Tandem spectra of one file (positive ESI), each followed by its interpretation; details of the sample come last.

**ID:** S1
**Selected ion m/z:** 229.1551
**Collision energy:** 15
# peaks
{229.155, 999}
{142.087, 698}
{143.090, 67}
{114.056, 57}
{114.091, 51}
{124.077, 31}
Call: [M]+ of C11H21N2O3; best candidate, uncertain: Tmap, CC(C(=O)N1CCCC1C(=O)[O-])[N+](C)(C)C. Eluted at 1.1 min.
Assigned peaks: 229.155 precursor; 142.087 C7H12NO2+; 124.077 C7H10NO+; 114.091 C6H12NO+; 114.056 C5H8NO2+
Chance of each structure: Tmap, CC(C(=O)N1CCCC1C(=O)[O-])[N+](C)(C)C as [M]+ 0.69; C[N+](C)(C)CCC(=O)N1CCCC1C(=O)O as [M]+ (in silico) 0.03; something else 0.28

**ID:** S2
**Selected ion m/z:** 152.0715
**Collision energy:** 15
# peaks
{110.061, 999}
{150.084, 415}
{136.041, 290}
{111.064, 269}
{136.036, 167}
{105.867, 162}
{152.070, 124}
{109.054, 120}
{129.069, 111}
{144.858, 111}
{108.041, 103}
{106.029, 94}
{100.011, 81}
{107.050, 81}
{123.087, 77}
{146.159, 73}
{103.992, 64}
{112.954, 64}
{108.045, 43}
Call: Tentative composition C8H10NO2+. May be an in-source fragment. Some main peaks are unassigned, so the spectrum may be mixed. Eluted at 1.3 min.

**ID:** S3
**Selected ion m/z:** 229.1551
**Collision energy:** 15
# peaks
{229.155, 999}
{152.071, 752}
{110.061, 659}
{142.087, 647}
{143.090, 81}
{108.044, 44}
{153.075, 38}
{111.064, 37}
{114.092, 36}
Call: Tentative composition C11H21N2O3+. Eluted at 1.3 min.
Assigned peaks: 229.155 precursor; 152.071 C8H10NO2+; 142.087 C7H12NO2+; 114.092 C6H12NO+; 110.061 C6H8NO+; 108.044 C6H6NO+

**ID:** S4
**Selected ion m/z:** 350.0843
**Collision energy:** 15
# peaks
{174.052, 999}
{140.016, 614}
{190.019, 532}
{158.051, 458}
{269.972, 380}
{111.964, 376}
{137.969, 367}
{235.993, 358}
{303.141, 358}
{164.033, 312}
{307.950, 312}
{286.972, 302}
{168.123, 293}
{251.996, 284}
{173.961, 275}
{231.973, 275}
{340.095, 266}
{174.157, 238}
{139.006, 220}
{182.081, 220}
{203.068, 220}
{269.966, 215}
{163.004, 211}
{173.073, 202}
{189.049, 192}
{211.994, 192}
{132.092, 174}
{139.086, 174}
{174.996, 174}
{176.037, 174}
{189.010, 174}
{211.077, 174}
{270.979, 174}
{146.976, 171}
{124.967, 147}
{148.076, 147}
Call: Tentative composition C14H17NNaO8+. A better scan would help confirm this. Some main peaks are unassigned, so the spectrum may be mixed. Eluted at 1.5 min.

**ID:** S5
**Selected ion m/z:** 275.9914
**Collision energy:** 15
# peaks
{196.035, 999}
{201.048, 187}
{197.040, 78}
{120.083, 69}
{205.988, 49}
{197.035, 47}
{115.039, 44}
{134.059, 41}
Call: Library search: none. No formula scored well. Losses from the precursor: SO3 to 196.035. The spectrum may be mixed. Eluted at 1.6 min.

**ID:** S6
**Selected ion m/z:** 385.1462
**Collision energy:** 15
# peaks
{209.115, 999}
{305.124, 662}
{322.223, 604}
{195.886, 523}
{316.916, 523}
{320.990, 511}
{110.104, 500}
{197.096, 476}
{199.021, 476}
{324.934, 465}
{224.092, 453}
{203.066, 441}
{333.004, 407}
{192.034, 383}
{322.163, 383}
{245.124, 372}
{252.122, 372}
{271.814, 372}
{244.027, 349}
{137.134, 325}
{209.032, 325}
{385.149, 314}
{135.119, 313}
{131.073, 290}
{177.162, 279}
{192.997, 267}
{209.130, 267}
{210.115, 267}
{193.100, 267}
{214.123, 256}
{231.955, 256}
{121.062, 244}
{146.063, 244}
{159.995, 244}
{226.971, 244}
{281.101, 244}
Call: The ion is C16H26NaO9+. A better scan would help confirm this. Some main peaks are unassigned, so the spectrum may be mixed. Eluted at 3.6 min.

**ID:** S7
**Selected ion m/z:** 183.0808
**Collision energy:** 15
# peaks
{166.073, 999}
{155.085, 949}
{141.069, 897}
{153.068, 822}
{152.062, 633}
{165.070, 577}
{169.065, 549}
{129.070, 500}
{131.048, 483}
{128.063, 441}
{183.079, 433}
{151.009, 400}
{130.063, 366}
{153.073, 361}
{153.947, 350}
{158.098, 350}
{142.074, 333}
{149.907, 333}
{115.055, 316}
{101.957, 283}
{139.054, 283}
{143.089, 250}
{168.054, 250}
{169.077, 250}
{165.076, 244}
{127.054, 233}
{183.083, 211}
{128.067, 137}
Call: The ion is C13H11O+. Eluted at 3.8 min.

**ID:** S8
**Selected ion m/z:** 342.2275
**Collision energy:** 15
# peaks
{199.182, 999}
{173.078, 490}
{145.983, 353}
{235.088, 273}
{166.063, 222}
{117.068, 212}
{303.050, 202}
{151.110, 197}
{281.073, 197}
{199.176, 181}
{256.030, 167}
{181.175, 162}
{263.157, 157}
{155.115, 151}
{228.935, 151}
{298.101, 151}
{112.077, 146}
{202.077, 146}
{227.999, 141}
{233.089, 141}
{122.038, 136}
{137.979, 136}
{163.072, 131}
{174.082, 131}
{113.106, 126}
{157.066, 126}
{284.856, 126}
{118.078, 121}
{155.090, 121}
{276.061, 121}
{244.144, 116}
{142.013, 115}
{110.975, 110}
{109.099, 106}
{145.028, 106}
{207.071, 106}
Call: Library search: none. No formula scored well. Low-mass fragments fit 142.013 C5H4NO4+, 113.106 C6H13N2+, 112.077 C6H10NO+. Eluted at 4.0 min.

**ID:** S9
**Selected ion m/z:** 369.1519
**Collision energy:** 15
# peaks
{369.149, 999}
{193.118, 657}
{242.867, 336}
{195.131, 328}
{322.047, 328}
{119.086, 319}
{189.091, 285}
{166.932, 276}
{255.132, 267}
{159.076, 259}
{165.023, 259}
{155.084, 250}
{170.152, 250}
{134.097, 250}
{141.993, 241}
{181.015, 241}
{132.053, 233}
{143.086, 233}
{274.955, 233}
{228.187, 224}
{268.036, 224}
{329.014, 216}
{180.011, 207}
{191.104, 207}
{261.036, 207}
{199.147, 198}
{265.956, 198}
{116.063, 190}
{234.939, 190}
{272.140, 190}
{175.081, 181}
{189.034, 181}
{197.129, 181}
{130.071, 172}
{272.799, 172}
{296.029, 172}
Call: Tentative composition C16H26NaO8+. A better scan would help confirm this. Some main peaks are unassigned, so the spectrum may be mixed. Eluted at 4.2 min.

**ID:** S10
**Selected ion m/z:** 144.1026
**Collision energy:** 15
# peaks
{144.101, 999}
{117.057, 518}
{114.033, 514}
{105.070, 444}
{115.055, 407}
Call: Tentative composition C7H14NO2+. Some main peaks are unassigned, so the spectrum may be mixed. Eluted at 5.4 min.

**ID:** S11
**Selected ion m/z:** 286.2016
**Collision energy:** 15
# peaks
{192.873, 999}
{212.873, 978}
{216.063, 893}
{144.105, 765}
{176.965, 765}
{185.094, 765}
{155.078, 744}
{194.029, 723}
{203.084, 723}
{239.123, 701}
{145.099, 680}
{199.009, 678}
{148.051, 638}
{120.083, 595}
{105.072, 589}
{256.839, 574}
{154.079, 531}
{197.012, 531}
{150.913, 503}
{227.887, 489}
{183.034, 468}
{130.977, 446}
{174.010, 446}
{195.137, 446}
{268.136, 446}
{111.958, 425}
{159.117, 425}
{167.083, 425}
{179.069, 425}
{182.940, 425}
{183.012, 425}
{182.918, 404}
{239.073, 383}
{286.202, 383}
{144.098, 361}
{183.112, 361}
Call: Tentative composition C15H28NO4+. A better scan would help confirm this. Some main peaks are unassigned, so the spectrum may be mixed. Eluted at 5.6 min.

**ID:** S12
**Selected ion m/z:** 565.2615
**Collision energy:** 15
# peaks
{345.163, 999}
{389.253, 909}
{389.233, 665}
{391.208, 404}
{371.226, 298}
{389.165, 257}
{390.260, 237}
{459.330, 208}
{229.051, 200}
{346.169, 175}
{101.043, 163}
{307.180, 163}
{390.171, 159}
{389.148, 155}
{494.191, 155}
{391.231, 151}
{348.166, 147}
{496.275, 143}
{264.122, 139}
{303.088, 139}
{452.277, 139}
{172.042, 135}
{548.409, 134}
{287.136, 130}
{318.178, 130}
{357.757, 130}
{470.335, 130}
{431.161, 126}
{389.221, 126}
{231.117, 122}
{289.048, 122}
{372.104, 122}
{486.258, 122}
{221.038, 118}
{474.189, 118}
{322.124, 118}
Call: Likely formula C27H42O11 ([M+Na]+, ion C27H42NaO11+). Class: Steroids and steroid derivatives. A better scan would help confirm this. Eluted at 5.9 min.
Assigned peaks: 391.208 C20H32NaO6+; 371.226 C16H35O9+; 303.088 C16H15O6+; 287.136 C10H23O9+; 231.117 C18H15+; 229.051 C13H9O4+
Chance of each structure for C27H42O11 [M+Na]+: Cortolone-3-glucuronide, CC12CC(OC3OC(C(=O)O)C(O)C(O)C3O)CCC1CCC1C2C(=O)CC2(C)C1CCC2(O)C(O)CO 0.19; CC12CCC(O)CC1CCC1C2C(O)CC2(C)C1CCC2(O)C(=O)COC1OC(C(=O)O)C(O)C(O)C1O 0.10; CC12CCC(OC3OC(C(=O)O)C(O)C(O)C3O)CC1CCC1C2C(O)CC2(C)C1CCC2(O)C(=O)CO 0.07; CC12CC(=O)C(OC3OC(C(=O)O)C(O)C(O)C3O)CC1CCC1C2C(O)CC2(C)C1CCC2(O)CCO 0.05; something else 0.59

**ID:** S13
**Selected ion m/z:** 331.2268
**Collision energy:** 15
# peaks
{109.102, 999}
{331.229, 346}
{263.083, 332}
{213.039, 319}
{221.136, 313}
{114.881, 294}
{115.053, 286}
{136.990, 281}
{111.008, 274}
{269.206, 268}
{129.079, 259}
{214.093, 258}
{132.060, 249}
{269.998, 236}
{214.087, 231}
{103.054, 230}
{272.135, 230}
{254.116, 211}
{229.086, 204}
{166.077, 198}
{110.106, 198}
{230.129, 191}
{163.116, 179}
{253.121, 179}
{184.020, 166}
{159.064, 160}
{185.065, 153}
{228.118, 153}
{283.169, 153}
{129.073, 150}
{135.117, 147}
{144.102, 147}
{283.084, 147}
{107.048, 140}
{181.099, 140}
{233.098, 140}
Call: Tentative composition C21H31O3+. Some main peaks are unassigned, so the spectrum may be mixed. Eluted at 5.9 min.

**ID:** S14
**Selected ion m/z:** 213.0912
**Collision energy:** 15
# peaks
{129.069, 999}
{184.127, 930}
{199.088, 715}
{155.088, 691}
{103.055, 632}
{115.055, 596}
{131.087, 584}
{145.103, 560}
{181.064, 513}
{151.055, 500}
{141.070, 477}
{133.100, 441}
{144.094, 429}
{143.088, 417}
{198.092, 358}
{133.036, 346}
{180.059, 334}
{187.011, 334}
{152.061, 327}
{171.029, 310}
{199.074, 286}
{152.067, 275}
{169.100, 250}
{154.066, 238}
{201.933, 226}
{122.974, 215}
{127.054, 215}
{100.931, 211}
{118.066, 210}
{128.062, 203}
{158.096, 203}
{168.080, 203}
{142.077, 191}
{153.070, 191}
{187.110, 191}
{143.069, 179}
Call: Tentative composition C14H13O2+. Some main peaks are unassigned, so the spectrum may be mixed. Eluted at 6.1 min.

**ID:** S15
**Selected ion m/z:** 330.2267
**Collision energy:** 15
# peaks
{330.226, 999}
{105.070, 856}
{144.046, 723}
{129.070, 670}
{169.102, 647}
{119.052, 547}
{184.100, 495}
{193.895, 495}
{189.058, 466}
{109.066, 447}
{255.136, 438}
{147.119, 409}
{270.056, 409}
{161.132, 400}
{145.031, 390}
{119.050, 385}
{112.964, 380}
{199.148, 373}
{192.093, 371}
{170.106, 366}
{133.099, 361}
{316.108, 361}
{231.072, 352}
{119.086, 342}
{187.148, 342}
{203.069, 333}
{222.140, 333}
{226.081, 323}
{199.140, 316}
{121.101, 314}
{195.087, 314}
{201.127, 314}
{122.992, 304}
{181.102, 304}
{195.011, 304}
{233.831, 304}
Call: Tentative composition C17H32NO5+. This ion alone may not settle the call. Some main peaks are unassigned, so the spectrum may be mixed. Eluted at 6.4 min.

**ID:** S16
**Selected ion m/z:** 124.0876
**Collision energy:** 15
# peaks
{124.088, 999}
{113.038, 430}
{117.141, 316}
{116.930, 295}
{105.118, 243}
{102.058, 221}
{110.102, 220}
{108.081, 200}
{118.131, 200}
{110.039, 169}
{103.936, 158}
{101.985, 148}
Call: Tentative composition C6H10N3+. A better scan would help confirm this. Some main peaks are unassigned, so the spectrum may be mixed. Eluted at 9.5 min.

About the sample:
MS platform: Waters SYNAPT G2-S
